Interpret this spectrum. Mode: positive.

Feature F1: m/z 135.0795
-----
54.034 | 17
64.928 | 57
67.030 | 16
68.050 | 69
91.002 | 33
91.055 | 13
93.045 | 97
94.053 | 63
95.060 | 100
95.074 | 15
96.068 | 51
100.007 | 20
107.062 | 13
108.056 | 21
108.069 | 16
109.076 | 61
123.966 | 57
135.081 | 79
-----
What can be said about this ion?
Best ion formula, uncertain: C9H11O+. Possibly formed in the source. Much of the strong signal is not assigned to this ion. Elutes at 5.8 min.

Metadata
Source: Mus musculus
Acquired on: Q-Exactive
Preparation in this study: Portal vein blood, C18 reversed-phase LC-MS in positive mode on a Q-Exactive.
Run details: treatment: intermittent hypoxia (IHH); medium: high-fat diet; genotype: LDLR knockout; material: portal vein blood; time: 6 weeks; method: C18 reversed-phase, positive mode, Q-Exactive; latitude and longitude as deposited: 32.84 N, 117.26 W
Dataset: Mouse Blood Metabolites
Accession: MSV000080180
